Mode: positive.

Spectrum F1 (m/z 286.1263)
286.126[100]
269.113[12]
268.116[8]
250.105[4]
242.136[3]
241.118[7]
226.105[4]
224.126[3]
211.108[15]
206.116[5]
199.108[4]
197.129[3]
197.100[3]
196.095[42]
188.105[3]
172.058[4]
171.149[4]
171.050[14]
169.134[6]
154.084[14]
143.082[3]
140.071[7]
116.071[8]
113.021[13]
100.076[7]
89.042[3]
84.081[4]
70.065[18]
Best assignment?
Likely formula C11H21NO6 ([M+Na]+, ion C11H21NNaO6+). It comes off at 0.4 min.
Peak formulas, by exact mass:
70.065: C4H8N+
84.081: C5H10N+
100.076: C5H10NO+
113.021: C3H6NaO3+
116.071: C5H10NO2+
140.071: C7H10NO2+
154.084: C6H13NNaO2+
172.058: C5H11NNaO4+
196.095: C8H15NNaO3+ loss of C3H6O3
206.116: C10H17NNaO2+ loss of CH4O4
224.126: C10H19NNaO3+ loss of CH2O3
226.105: C9H17NNaO4+ loss of C2H4O2
242.136: C10H21NNaO4+ loss of CO2
268.116: C11H19NNaO5+ loss of H2O
286.126: C11H21NNaO6+ (precursor)

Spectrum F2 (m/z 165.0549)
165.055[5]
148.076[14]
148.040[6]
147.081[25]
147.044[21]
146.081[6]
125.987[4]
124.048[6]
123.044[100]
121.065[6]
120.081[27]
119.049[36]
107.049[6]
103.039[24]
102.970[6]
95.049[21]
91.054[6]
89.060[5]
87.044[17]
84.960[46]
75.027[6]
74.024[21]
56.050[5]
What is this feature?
Losses from the precursor: H2O to 147.044, C2H2O to 123.044, CH2O2 to 119.049. By mass alone: 123.044 C7H7O2+, 121.065 C8H9O+, 107.049 C7H7O+, 95.049 C6H7O+, 91.054 C7H7+, 87.044 C4H7O2+, 56.050 C3H6N+. It comes off at 0.4 min.

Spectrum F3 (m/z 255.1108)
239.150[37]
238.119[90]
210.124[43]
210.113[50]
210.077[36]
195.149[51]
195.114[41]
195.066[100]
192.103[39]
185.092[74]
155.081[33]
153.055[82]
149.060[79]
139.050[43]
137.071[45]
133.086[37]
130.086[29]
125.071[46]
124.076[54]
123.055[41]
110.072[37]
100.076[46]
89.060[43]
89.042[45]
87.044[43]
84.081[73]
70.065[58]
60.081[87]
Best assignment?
Tentative composition C10H20KN2O3+. This ion alone may not settle the call. It comes off at 0.5 min.
Peak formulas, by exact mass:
60.081: C3H10N+
70.065: C4H8N+
84.081: C5H10N+
87.044: C4H7O2+
89.060: C4H9O2+
100.076: C5H10NO+
123.055: C6H7N2O+
124.076: C7H10NO+
125.071: C6H9N2O+
130.086: C6H12NO2+
133.086: C6H13O3+
137.071: C7H9N2O+
155.081: C7H11N2O2+

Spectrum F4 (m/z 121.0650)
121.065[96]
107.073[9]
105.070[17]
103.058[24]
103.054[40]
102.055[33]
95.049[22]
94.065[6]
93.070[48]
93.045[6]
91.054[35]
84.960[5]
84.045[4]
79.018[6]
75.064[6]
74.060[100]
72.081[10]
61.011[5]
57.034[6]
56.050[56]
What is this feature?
Composition C8H9O+; not identified further. It comes off at 0.4 min.

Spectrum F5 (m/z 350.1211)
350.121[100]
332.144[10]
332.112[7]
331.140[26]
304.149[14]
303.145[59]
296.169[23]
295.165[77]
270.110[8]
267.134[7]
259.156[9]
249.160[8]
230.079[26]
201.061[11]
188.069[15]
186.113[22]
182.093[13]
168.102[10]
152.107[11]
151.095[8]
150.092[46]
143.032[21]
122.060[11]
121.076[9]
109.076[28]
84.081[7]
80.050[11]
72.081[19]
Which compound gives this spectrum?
Composition C15H21NNaO7+; not identified further. A better scan would help confirm this. It comes off at 0.5 min.

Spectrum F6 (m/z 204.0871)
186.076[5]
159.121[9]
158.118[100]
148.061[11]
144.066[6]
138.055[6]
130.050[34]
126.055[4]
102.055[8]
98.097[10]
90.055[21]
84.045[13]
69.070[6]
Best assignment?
Composition C8H14NO5+; not identified further. It comes off at 0.5 min.

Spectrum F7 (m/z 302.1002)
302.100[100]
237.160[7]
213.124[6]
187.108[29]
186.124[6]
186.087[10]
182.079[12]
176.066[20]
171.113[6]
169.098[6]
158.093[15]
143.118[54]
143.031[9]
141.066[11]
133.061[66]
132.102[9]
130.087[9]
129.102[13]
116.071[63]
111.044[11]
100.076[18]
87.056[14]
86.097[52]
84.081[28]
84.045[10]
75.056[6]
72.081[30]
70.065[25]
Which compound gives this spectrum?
Likely formula C11H21NO6 ([M+K]+, ion C11H21KNO6+). This ion alone may not settle the call. It comes off at 0.4 min.
Peak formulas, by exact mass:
70.065: C4H8N+
72.081: C4H10N+
84.045: C4H6NO+
84.081: C5H10N+
86.097: C5H12N+
100.076: C5H10NO+
111.044: C6H7O2+
116.071: C5H10NO2+
130.087: C6H12NO2+
132.102: C6H14NO2+
302.100: C11H21KNO6+ (precursor)

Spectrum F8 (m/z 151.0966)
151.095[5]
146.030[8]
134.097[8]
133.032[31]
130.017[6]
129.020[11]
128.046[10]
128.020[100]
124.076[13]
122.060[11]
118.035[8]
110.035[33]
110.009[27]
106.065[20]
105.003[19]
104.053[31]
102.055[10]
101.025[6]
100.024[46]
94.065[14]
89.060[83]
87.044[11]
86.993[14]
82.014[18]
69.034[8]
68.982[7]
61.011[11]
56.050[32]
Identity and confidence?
Composition C6H15O4+; not identified further. A better scan would help confirm this. Some main peaks are unassigned, so the spectrum may be mixed. It comes off at 0.4 min.

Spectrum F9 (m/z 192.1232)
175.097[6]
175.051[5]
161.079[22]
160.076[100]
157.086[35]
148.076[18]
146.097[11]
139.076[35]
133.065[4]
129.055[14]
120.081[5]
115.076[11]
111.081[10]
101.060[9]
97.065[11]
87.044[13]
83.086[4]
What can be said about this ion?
Likely formula C8H14O4 ([M+NH4]+, ion C8H18NO4+). It comes off at 0.5 min.

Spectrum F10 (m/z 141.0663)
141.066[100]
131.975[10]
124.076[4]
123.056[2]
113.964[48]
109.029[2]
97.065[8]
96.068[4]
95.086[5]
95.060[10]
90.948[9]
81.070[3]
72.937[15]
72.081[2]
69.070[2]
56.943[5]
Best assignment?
Tentative composition C6H9N2O2+. It comes off at 0.5 min.

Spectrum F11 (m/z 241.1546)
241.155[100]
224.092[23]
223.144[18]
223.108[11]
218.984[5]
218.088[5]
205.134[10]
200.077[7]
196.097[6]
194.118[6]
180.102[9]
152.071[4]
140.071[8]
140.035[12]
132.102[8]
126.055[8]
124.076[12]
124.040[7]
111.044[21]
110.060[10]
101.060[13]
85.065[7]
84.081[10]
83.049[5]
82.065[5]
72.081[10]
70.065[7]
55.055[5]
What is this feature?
Composition C12H21N2O3+; not identified further. A better scan would help confirm this. It comes off at 0.4 min.
Peak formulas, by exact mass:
55.055: C4H7+
70.065: C4H8N+
72.081: C4H10N+
82.065: C5H8N+
83.049: C5H7O+
84.081: C5H10N+
85.065: C5H9O+
101.060: C5H9O2+
110.060: C6H8NO+
111.044: C6H7O2+
124.040: C6H6NO2+
124.076: C7H10NO+
126.055: C6H8NO2+
132.102: C6H14NO2+
140.035: C6H6NO3+
140.071: C7H10NO2+
152.071: C8H10NO2+ loss of C4H11NO
180.102: C10H14NO2+ loss of C2H7NO
194.118: C11H16NO2+ loss of CH5NO
196.097: C10H14NO3+ loss of C2H7N
205.134: C12H17N2O+ loss of 2 H2O
223.144: C12H19N2O2+ loss of H2O
241.155: C12H21N2O3+ (precursor)

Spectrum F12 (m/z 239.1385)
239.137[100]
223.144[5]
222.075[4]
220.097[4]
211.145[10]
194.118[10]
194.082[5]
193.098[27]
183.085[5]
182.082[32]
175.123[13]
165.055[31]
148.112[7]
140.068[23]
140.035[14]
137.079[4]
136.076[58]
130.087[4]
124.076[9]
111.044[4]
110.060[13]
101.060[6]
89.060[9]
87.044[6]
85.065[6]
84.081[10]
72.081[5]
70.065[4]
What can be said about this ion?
Losses from the precursor: CO to 211.145, CH3NO to 194.118, C2H6O to 193.098, CH2O2 + H2O to 175.123. Tentative formulas, best first: C12H19N2O3+ (90% of fragment height). Top candidate: [M+H]+ of C12H18N2O3. Under C12H19N2O3+: assigned ions: 211.145 C11H19N2O2+, 194.118 C11H16NO2+, 194.082 C10H12NO3+, 193.098 C10H13N2O2+, 182.082 C9H12NO3+, 175.123 C11H15N2+, 165.055 C9H9O3+, 148.112 C10H14N+, 140.035 C6H6NO3+, 136.076 C8H10NO+, 130.087 C6H12NO2+, 124.076 C7H10NO+, 111.044 C6H7O2+, 110.060 C6H8NO+, 101.060 C5H9O2+, 87.044 C4H7O2+, 85.065 C5H9O+, 84.081 C5H10N+, 72.081 C4H10N+, 70.065 C4H8N+. It comes off at 0.4 min.

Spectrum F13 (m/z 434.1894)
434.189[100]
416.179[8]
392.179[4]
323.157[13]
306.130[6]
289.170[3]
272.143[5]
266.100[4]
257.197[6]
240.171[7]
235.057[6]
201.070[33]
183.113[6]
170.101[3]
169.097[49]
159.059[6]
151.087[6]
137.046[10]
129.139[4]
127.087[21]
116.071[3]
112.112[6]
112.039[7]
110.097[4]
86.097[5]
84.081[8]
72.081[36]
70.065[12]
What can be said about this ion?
Likely formula C17H31N5O4S2 ([M+H]+, ion C17H32N5O4S2+). It comes off at 0.4 min.
Peak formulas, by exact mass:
70.065: C4H8N+
72.081: C4H10N+
84.081: C5H10N+
86.097: C5H12N+
110.097: C7H12N+
112.039: C5H6NO2+
112.112: C7H14N+
116.071: C5H10NO2+
127.087: C6H11N2O+
129.139: C7H17N2+
151.087: C8H11N2O+
159.059: C6H11N2OS+
169.097: C8H13N2O2+
183.113: C9H15N2O2+
240.171: C12H22N3O2+
257.197: C12H25N4O2+
266.100: C9H20N3O2S2+
272.143: C12H22N3O2S+
289.170: C12H25N4O2S+
306.130: C12H24N3O2S2+
323.157: C12H27N4O2S2+
392.179: C15H30N5O3S2+ loss of C2H2O
416.179: C17H30N5O3S2+ loss of H2O
434.189: C17H32N5O4S2+ (precursor)

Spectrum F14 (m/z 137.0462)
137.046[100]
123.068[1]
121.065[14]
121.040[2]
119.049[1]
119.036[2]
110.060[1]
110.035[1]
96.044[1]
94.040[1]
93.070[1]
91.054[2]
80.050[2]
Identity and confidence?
Composition C5H5N4O+; not identified further. It comes off at 0.5 min.

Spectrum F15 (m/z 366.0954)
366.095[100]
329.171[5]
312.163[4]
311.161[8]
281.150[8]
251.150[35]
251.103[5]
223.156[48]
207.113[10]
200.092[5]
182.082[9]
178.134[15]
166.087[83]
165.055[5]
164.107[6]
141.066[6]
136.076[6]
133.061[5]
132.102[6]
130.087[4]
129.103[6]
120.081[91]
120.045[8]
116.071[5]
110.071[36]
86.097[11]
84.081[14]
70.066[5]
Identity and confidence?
By mass alone: 164.107 C10H14NO+, 141.066 C6H9N2O2+, 136.076 C8H10NO+, 132.102 C6H14NO2+, 129.103 C6H13N2O+, 120.081 C8H10N+, 116.071 C5H10NO2+, 110.071 C5H8N3+, 86.097 C5H12N+, 84.081 C5H10N+, 70.066 C4H8N+. Often a marker: 120.081 (phenylalanine immonium), 110.071 (histidine immonium), 84.081 (lysine or pipecolate immonium); isomers are possible. It comes off at 0.5 min.

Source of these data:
Species: Homo sapiens
Mass spectrometer: Q Exactive
Study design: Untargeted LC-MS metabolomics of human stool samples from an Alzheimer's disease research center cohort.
Sample: material: stool
Title: U19 Stanford ADRC Samples
